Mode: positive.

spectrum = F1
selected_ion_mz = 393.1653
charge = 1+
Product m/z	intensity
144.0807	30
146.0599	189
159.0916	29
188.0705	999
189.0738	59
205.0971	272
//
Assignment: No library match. Tentative formulas, best first: C20H29N2O2S2+ 0.46. Eluted at 0.8 min.

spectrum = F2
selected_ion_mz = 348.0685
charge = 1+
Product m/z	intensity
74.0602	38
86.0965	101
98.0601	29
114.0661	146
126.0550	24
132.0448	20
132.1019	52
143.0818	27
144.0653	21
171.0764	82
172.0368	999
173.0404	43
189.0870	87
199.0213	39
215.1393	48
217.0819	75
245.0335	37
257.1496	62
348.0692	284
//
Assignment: Likely formula C14H15NO8 ([M+Na]+, ion C14H15NNaO8+). Class: Organooxygen compounds. Eluted at 0.8 min.
Peaks:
  172.0368 = C8H7NNaO2+
  348.0692 = C14H15NNaO8+ precursor
Candidates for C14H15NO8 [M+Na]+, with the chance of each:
  8% Dihyroxy-1H-indole glucuronide I, O=C(O)C1OC(Oc2cc3[nH]ccc3cc2O)C(O)C(O)C1O
  5% O=C1Nc2ccccc2C1OC1OC(C(=O)O)C(O)C(O)C1O (in silico)
  87% not listed

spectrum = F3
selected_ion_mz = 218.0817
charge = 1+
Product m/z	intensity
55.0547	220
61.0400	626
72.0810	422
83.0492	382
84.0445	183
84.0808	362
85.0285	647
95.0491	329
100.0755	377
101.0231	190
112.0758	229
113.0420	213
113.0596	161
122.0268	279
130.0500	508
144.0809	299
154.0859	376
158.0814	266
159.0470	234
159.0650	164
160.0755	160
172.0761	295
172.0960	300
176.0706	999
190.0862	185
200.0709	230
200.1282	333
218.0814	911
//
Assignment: Best ion formula, uncertain: C12H12NO3+. This scan alone may not settle the call. Eluted at 0.9 min.
Peaks:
  55.0547 = C4H7+
  83.0492 = C5H7O+
  84.0445 = C4H6NO+
  85.0285 = C4H5O2+
  95.0491 = C6H7O+
  101.0231 = C4H5O3+
  113.0596 = C6H9O2+
  130.0500 = C5H8NO3+ (loss of C7H4)
  144.0809 = C10H10N+ (loss of C2H2O3)
  160.0755 = C10H10NO+ (loss of C2H2O2)
  172.0761 = C11H10NO+ (loss of CH2O2)
  176.0706 = C10H10NO2+ (loss of C2H2O)
  190.0862 = C11H12NO2+ (loss of CO)
  200.0709 = C12H10NO2+ (loss of H2O)
  218.0814 = C12H12NO3+ precursor

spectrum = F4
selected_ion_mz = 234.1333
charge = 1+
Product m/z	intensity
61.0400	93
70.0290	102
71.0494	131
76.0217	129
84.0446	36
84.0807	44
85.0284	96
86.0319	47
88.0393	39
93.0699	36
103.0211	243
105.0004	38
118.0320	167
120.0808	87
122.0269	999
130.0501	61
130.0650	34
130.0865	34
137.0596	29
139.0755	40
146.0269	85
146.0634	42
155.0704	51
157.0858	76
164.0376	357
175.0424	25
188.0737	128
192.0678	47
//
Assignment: Ion formula C10H20NO5+; adduct and structure open. This scan alone may not settle the call. Much of the strong signal is not assigned to this ion. Eluted at 0.9 min.

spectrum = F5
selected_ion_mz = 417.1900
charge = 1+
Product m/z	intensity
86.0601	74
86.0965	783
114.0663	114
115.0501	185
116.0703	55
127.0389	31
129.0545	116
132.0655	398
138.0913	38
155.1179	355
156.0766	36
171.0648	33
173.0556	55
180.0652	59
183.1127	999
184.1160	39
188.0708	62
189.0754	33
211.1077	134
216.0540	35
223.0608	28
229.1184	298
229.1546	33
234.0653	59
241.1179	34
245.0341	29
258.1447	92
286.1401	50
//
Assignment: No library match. No confident formula. Small ions: 173.0556 C6H9N2O4+, 155.1179 C8H15N2O+, 132.0655 C5H10NO3+, 116.0703 C5H10NO2+, 115.0501 C4H7N2O2+, 86.0965 C5H12N+, 86.0601 C4H8NO+. Eluted at 0.9 min.

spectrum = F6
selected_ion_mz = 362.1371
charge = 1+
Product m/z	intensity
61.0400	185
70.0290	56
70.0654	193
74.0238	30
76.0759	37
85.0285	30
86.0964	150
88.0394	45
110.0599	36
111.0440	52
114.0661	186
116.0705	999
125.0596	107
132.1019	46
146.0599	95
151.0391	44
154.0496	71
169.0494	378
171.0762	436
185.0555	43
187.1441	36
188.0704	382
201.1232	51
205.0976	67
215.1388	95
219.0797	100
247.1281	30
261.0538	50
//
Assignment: [M+H]+ of C14H23N3O6S; a weak lead is Asp-Met-Pro, CSCCC(NC(=O)C(N)CC(=O)O)C(=O)N1CCCC1C(=O)O or something close to it. Class: Carboxylic acids and derivatives. Eluted at 0.9 min.
Peaks:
  70.0290 = C3H4NO+
  70.0654 = C4H8N+
  86.0964 = C5H12N+
  88.0394 = C3H6NO2+
  111.0440 = C6H7O2+
  114.0661 = C4H8N3O+
  116.0705 = C5H10NO2+
  125.0596 = C7H9O2+
  132.1019 = C6H14NO2+
  146.0599 = C9H8NO+
  151.0391 = C8H7O3+
  154.0496 = C7H8NO3+
  169.0494 = C8H9O4+
  171.0762 = C7H11N2O3+
  185.0555 = C7H9N2O4+
  188.0704 = C11H10NO2+
  201.1232 = C9H17N2O3+
  205.0976 = C11H13N2O2+
  215.1388 = C10H19N2O3+
  219.0797 = C8H15N2O3S+
  261.0538 = C9H13N2O5S+
Candidates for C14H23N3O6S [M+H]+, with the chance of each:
  51% Asp-Met-Pro, CSCCC(NC(=O)C(N)CC(=O)O)C(=O)N1CCCC1C(=O)O
  49% not listed

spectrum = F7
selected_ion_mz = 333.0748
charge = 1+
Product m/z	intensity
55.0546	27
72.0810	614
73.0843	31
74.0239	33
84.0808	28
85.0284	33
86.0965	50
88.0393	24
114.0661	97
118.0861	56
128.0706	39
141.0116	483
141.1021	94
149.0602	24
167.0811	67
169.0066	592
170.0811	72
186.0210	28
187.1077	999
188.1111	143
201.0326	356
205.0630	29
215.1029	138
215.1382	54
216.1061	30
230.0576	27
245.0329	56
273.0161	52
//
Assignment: [M+H]+ of C12H16N2O7S; a weak lead is COC(=O)Cc1cn(C2OC(CO)C(O)C2O)c(=S)[nH]c1=O or something close to it. Class: Pyrimidine nucleosides. Eluted at 0.9 min.
Peaks:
  72.0810 = C4H10N+
  86.0965 = C5H12N+
  118.0861 = C5H12NO2+
  141.0116 = C5H5N2OS+
  141.1021 = C7H13N2O+
  167.0811 = C8H11N2O2+
  169.0066 = C6H5N2O2S+
  170.0811 = C8H12NO3+
  187.1077 = C8H15N2O3+
  201.0326 = C7H9N2O3S+
  215.1029 = C9H15N2O4+
  273.0161 = C9H9N2O6S+ (loss of C3H8O)
Candidates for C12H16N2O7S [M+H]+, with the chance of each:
  18% COC(=O)Cc1cn(C2OC(CO)C(O)C2O)c(=S)[nH]c1=O
  7% COC(=O)Cc1cn(C2OC(CO)C(O)C2O)c(=O)[nH]c1=S
  75% not listed

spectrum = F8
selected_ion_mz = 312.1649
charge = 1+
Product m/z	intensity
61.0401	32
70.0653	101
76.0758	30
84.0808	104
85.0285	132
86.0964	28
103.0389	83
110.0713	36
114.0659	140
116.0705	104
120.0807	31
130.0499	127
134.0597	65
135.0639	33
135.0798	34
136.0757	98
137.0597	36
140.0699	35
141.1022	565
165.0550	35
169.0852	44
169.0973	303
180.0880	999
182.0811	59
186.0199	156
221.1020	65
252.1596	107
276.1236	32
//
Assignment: Best ion formula, uncertain: C12H26NO8+. This scan alone may not settle the call. Eluted at 0.9 min.

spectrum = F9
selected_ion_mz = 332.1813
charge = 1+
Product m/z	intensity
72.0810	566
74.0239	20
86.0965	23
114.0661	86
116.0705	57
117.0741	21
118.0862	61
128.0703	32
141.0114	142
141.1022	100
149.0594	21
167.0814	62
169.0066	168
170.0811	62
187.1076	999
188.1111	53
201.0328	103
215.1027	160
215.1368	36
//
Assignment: [M+H]+ of C14H25N3O6; a weak lead is Asp-Val-Val, CC(C)C(NC(=O)C(NC(=O)C(N)CC(=O)O)C(C)C)C(=O)O or something close to it. Eluted at 0.9 min.
Peaks:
  72.0810 = C4H10N+
  114.0661 = C4H8N3O+
  116.0705 = C5H10NO2+
  118.0862 = C5H12NO2+
  141.1022 = C7H13N2O+
  167.0814 = C8H11N2O2+
  170.0811 = C8H12NO3+
  187.1076 = C8H15N2O3+
  215.1027 = C9H15N2O4+
Candidates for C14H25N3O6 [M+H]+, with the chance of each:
  16% Asp-Val-Val, CC(C)C(NC(=O)C(NC(=O)C(N)CC(=O)O)C(C)C)C(=O)O
  3% Val-Asp-Val, CC(C)C(N)C(=O)NC(CC(=O)O)C(=O)NC(C(=O)O)C(C)C
  81% not listed

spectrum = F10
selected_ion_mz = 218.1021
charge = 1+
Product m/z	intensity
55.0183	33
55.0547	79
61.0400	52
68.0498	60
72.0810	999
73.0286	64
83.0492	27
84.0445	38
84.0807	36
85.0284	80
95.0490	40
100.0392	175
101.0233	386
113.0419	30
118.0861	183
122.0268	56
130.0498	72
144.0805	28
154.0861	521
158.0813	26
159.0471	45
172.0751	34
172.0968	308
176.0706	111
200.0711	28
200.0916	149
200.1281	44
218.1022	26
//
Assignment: Tentatively 2-(3-carboxypropanoylamino)-3-methylbutanoic acid, CC(C)C(NC(=O)CCC(=O)O)C(=O)O (C9H15NO5, [M+H]+). Class: Carboxylic acids and derivatives. Eluted at 0.9 min.
Peaks:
  55.0547 = C4H7+
  68.0498 = C4H6N+
  72.0810 = C4H10N+
  73.0286 = C3H5O2+
  85.0284 = C4H5O2+
  95.0490 = C6H7O+
  100.0392 = C4H6NO2+
  101.0233 = C4H5O3+
  118.0861 = C5H12NO2+
  130.0498 = C5H8NO3+ (loss of C4H8O2)
  154.0861 = C8H12NO2+ (loss of CH2O2 + H2O)
  172.0968 = C8H14NO3+ (loss of CH2O2)
  200.0916 = C9H14NO4+ (loss of H2O)
  218.1022 = C9H16NO5+ precursor
Candidates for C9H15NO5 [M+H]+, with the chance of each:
  67% 2-(3-carboxypropanoylamino)-3-methylbutanoic acid, CC(C)C(NC(=O)CCC(=O)O)C(=O)O
  4% N-(3-carboxypropanoyl)-norvaline, CCCC(NC(=O)CCC(=O)O)C(=O)O
  29% not listed

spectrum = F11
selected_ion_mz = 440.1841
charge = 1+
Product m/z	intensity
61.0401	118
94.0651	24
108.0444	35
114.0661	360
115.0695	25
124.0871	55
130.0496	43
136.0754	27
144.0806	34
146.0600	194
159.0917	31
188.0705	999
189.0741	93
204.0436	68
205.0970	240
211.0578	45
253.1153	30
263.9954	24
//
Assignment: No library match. Tentative formulas, best first: C20H30N3O6S+ 0.22. Small ions: 114.0661 C4H8N3O+. Eluted at 0.9 min.

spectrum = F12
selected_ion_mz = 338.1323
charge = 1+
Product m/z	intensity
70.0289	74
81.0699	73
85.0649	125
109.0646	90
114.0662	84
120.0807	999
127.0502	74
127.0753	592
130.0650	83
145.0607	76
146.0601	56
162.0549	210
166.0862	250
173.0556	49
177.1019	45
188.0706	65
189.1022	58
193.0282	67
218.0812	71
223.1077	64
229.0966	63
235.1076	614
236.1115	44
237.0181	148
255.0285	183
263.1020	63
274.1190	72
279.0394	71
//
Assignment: [M+H]+ of C15H19N3O6; a weak lead is Asp-Gly-Phe, NC(CC(=O)O)C(=O)NCC(=O)NC(Cc1ccccc1)C(=O)O or something close to it. Eluted at 0.9 min.
Peaks:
  70.0289 = C3H4NO+
  81.0699 = C6H9+
  85.0649 = C5H9O+
  109.0646 = C7H9O+
  114.0662 = C4H8N3O+
  120.0807 = C8H10N+
  127.0502 = C5H7N2O2+
  127.0753 = C7H11O2+
  130.0650 = C9H8N+
  145.0607 = C5H9N2O3+
  146.0601 = C9H8NO+
  162.0549 = C9H8NO2+
  166.0862 = C9H12NO2+
  173.0556 = C6H9N2O4+
  177.1019 = C10H13N2O+
  188.0706 = C11H10NO2+
  189.1022 = C11H13N2O+
  218.0812 = C12H12NO3+
  223.1077 = C11H15N2O3+
  229.0966 = C13H13N2O2+
  235.1076 = C12H15N2O3+
  263.1020 = C13H15N2O4+ (loss of C2H5NO2)
  274.1190 = C14H16N3O3+ (loss of CH2O2 + H2O)
Candidates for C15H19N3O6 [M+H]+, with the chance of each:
  22% Asp-Gly-Phe, NC(CC(=O)O)C(=O)NCC(=O)NC(Cc1ccccc1)C(=O)O
  78% not listed

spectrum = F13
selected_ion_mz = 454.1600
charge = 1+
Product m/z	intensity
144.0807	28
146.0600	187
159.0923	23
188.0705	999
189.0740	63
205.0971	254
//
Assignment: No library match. Tentative formulas, best first: C23H24N3O7+ 0.63. If right, neutral C23H23N3O7, [M+H]+. Assuming C23H24N3O7+: main product ions: 205.0971 C11H13N2O2+, 188.0705 C11H10NO2+, 146.0600 C9H8NO+. Eluted at 0.9 min.

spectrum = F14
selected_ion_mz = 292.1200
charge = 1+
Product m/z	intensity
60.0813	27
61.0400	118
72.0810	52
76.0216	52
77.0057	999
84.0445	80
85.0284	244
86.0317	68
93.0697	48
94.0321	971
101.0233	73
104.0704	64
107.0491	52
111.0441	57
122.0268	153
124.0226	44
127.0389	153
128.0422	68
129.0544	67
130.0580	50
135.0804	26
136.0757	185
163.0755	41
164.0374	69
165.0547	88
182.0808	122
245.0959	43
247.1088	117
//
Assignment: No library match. Tentative formulas, best first: C12H22NO5S+ 0.17. Small ions: 136.0757 C8H10NO+, 111.0441 C6H7O2+, 107.0491 C7H7O+, 104.0704 C4H10NO2+, 101.0233 C4H5O3+, 85.0284 C4H5O2+, 84.0445 C4H6NO+, 72.0810 C4H10N+. Eluted at 0.9 min.

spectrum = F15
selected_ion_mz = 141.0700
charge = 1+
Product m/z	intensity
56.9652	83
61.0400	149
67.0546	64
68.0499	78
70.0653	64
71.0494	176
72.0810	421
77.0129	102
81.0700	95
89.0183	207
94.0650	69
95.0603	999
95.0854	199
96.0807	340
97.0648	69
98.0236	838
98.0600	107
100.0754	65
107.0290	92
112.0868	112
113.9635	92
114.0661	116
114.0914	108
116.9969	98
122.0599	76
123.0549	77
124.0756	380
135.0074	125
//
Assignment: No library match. No confident formula. Eluted at 0.9 min.

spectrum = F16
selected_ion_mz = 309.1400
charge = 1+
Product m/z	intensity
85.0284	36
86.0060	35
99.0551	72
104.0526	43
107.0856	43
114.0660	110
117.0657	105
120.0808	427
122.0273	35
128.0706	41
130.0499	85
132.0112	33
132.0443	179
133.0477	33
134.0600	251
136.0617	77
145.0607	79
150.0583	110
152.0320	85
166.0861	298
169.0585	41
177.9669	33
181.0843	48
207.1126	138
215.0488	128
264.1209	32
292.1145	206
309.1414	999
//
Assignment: Best ion formula, uncertain: C13H22N2NaO5+. This scan alone may not settle the call. Eluted at 0.9 min.
Peaks:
  85.0284 = C4H5O2+
  99.0551 = C4H7N2O+
  107.0856 = C8H11+
  117.0657 = C4H9N2O2+
  120.0808 = C8H10N+
  128.0706 = C6H10NO2+
  130.0499 = C5H8NO3+
  132.0443 = C8H6NO+
  134.0600 = C8H8NO+
  145.0607 = C5H9N2O3+
  152.0320 = C5H7NNaO3+
  166.0861 = C9H12NO2+
  169.0585 = C5H10N2NaO3+
  181.0843 = C8H14NaO3+
  207.1126 = C11H15N2O2+
  264.1209 = C12H19NNaO4+ (loss of CH3NO)
  292.1145 = C13H19NNaO5+ (loss of NH3)
  309.1414 = C13H22N2NaO5+ precursor

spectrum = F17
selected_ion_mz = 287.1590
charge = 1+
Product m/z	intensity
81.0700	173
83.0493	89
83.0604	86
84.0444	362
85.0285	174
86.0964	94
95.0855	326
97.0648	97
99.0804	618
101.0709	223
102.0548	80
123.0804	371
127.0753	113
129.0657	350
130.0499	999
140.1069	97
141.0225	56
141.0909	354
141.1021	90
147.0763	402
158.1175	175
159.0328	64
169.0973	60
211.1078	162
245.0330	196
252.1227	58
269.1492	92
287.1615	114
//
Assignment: Likely formula C13H22N2O5 ([M+H]+, ion C13H23N2O5+). Class: Carboxylic acids and derivatives. Eluted at 0.9 min.
Peaks:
  81.0700 = C6H9+
  83.0493 = C5H7O+
  83.0604 = C4H7N2+
  84.0444 = C4H6NO+
  85.0285 = C4H5O2+
  86.0964 = C5H12N+
  95.0855 = C7H11+
  97.0648 = C6H9O+
  99.0804 = C6H11O+
  101.0709 = C4H9N2O+
  102.0548 = C4H8NO2+
  123.0804 = C8H11O+
  127.0753 = C7H11O2+
  129.0657 = C5H9N2O2+
  130.0499 = C5H8NO3+
  140.1069 = C8H14NO+
  141.0909 = C8H13O2+
  141.1021 = C7H13N2O+
  147.0763 = C5H11N2O3+
  158.1175 = C8H16NO2+
  169.0973 = C8H13N2O2+
  211.1078 = C10H15N2O3+ (loss of C3H8O2)
  252.1227 = C13H18NO4+ (loss of H2O + NH3)
  269.1492 = C13H21N2O4+ (loss of H2O)
  287.1615 = C13H23N2O5+ precursor

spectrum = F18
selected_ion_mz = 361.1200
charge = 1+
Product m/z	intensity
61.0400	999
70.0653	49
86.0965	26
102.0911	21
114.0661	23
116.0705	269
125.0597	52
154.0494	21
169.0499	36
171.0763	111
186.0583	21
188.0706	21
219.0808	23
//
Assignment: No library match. Tentative formulas, best first: C18H21N2O4S+ 0.31. Small ions: 171.0763 C7H11N2O3+, 125.0597 C7H9O2+, 116.0705 C5H10NO2+. Eluted at 1.0 min.

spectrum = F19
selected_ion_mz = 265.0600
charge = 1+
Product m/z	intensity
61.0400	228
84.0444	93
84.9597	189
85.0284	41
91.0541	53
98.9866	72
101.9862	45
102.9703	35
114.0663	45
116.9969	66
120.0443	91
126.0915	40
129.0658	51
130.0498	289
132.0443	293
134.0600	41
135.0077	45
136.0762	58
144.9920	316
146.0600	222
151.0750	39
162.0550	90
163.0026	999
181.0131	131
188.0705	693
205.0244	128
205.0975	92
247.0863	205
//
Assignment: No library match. No confident formula. Small ions: 130.0498 C5H8NO3+, 129.0658 C5H9N2O2+, 91.0541 C7H7+, 84.0444 C4H6NO+. Eluted at 1.0 min.

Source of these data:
Source: Homo sapiens
Instrument: Q Exactive
Preparation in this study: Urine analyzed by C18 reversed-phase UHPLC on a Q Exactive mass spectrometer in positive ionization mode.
Method: C18 RP-UHPLC positive mode, Q Exactive
Clinical group: healthy
Material: urine
Data set: SEED Grants - - Urine
